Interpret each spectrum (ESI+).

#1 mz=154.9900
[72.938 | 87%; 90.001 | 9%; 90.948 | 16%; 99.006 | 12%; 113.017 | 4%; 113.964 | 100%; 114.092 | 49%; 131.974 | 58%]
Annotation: Probably not a sample metabolite as such: iron adduct ion, FeC4H7N2O+. (p = 0.91). It comes off at 897 s.

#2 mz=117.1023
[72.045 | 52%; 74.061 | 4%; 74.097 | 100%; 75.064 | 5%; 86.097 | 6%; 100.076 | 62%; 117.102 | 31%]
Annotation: [M+H]+ of C5H12N2O, probably 1,1-diethylurea, CCN(CC)C(N)=O. (p = 0.74). It comes off at 899 s.
Candidates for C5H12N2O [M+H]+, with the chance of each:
1,1-diethylurea, CCN(CC)C(N)=O 0.74
none of these 0.26
Fragment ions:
72.045: C3H6NO+
74.061: C3H8NO+
74.097: C4H12N+
100.076: C5H10NO+
117.102: C5H13N2O+ precursor

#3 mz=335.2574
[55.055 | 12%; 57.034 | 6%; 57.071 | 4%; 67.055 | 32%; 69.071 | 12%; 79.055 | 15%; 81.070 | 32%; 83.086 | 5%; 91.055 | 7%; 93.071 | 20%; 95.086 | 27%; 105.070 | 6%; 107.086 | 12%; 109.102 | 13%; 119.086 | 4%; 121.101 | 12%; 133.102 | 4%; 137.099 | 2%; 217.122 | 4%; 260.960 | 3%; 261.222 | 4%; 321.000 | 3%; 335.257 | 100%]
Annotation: A weak lead: MG 18:3, C21H36O4, [M+H-H2O]+. (p = 0.50). It comes off at 901 s.
Fragment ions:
55.055: C4H7+
57.034: C3H5O+
57.071: C4H9+
67.055: C5H7+
69.071: C5H9+
79.055: C6H7+
81.070: C6H9+
83.086: C6H11+
91.055: C7H7+
93.071: C7H9+
95.086: C7H11+
105.070: C8H9+
107.086: C8H11+
109.102: C8H13+
119.086: C9H11+
121.101: C9H13+
133.102: C10H13+
261.222: C18H29O+
335.257: C21H35O3+ precursor

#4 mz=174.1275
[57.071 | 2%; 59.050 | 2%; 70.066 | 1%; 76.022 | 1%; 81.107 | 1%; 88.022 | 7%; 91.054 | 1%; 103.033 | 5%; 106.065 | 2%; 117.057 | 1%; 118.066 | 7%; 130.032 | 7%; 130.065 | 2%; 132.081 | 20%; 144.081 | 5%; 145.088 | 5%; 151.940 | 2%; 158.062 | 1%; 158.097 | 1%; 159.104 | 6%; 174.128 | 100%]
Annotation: C12H16N+; most likely C12H15N as [M+H]+. No structure assigned. (p = 0.71). It comes off at 903 s.
Fragment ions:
57.071: C4H9+
70.066: C4H8N+
91.054: C7H7+
106.065: C7H8N+
118.066: C8H8N+
130.065: C9H8N+
132.081: C9H10N+
144.081: C10H10N+
145.088: C10H11N+•
158.097: C11H12N+
159.104: C11H13N+•
174.128: C12H16N+ precursor

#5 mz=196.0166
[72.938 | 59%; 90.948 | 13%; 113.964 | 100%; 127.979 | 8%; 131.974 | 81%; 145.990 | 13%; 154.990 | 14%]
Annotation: Reads as inorganic or metal-containing ion. (p = 0.80). It comes off at 906 s.

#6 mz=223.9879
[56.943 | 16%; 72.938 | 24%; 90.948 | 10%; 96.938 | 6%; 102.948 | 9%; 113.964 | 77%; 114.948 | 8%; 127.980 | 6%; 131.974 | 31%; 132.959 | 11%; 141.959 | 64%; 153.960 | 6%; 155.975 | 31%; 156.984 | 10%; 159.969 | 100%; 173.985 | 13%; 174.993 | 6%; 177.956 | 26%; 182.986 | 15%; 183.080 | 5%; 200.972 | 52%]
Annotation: Reads as inorganic or metal-containing ion. (p = 0.80). It comes off at 908 s.

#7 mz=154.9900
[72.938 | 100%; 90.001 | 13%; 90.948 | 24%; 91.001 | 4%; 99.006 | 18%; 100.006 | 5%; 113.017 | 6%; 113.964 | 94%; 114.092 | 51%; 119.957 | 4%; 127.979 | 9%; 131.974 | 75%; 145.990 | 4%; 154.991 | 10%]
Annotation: Probably not a sample metabolite as such: iron adduct ion, FeC4H7N2O+. (p = 0.91). It comes off at 909 s.

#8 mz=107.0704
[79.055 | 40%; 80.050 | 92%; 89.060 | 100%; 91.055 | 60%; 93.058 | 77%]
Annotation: [M+H]+ of C4H10O3; best candidate, uncertain: Diethylene glycol, OCCOCCO. It comes off at 911 s.

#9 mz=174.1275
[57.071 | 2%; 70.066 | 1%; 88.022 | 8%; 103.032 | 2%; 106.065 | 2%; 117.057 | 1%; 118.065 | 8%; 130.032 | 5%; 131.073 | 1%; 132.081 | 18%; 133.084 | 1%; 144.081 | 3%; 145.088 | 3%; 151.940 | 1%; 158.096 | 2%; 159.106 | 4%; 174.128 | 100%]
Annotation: C12H16N+; most likely C12H15N as [M+H]+. No structure assigned. (p = 0.70). It comes off at 915 s.
Fragment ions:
57.071: C4H9+
70.066: C4H8N+
106.065: C7H8N+
118.065: C8H8N+
132.081: C9H10N+
144.081: C10H10N+
145.088: C10H11N+•
158.096: C11H12N+
174.128: C12H16N+ precursor

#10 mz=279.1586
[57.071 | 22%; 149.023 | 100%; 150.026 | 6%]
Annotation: C16H23O4+; most likely C16H22O4 as [M+H]+. No structure assigned. Class: Benzene and substituted derivatives. (p = 1.00). It comes off at 917 s.
Candidates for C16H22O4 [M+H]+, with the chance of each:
Dibutyl phthalate, CCCCOC(=O)c1ccccc1C(=O)OCCCC 0.30
Diisobutyl phthalate, CC(C)COC(=O)c1ccccc1C(=O)OCC(C)C 0.11
none of these 0.59
Fragment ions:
57.071: C4H9+
149.023: C8H5O3+

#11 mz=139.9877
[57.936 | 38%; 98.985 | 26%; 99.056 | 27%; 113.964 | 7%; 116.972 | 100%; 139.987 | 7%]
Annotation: Reads as inorganic or metal-containing ion. A better scan would help confirm this. (p = 0.78). It comes off at 922 s.

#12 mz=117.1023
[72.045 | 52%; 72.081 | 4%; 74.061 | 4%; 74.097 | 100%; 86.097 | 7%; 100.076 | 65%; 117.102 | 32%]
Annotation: [M+H]+ of C5H12N2O, probably 1,1-diethylurea, CCN(CC)C(N)=O. Class: Organic carbonic acids and derivatives. (p = 0.74). It comes off at 922 s.
Candidates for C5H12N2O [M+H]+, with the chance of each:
1,1-diethylurea, CCN(CC)C(N)=O 0.74
none of these 0.26
Fragment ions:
72.045: C3H6NO+
72.081: C4H10N+
74.061: C3H8NO+
74.097: C4H12N+
100.076: C5H10NO+
117.102: C5H13N2O+ precursor

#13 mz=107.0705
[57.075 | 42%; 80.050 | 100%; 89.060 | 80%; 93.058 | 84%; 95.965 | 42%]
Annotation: Ion formula probably C4H11O3+. A better scan would help confirm this. It comes off at 922 s.

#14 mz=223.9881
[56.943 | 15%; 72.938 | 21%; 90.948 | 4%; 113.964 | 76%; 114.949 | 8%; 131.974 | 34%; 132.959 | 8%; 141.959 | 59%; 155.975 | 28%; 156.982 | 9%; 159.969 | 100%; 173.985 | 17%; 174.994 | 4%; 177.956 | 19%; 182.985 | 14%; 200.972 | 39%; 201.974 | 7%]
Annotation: Reads as inorganic or metal-containing ion. (p = 0.80). It comes off at 924 s.

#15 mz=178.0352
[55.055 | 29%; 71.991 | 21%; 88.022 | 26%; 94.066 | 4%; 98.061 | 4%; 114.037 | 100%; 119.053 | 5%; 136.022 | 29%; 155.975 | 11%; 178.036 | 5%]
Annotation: [M+H]+ of C6H11NOS2; probably sulforaphane, C[S+]([O-])CCCCN=C=S or a near isomer. Class: Sulfoxides. (p = 0.87). It comes off at 924 s.
Candidates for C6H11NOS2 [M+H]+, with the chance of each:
sulforaphane, C[S+]([O-])CCCCN=C=S 0.41
1-isothiocyanato-3-methylsulfinylbutane, CC(CCN=C=S)S(C)=O 0.04
none of these 0.55
Fragment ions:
55.055: C4H7+
71.991: C2H2NS+
88.022: C3H6NS+
94.066: C6H8N+
98.061: C5H8NO+
114.037: C5H8NS+
119.053: C5H11OS+
178.036: C6H12NOS2+ precursor

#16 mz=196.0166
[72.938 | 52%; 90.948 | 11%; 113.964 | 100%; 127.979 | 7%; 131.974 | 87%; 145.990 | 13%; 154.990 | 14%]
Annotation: Reads as inorganic or metal-containing ion. (p = 0.80). It comes off at 924 s.

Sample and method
Run details: run type: pooled QC
Project: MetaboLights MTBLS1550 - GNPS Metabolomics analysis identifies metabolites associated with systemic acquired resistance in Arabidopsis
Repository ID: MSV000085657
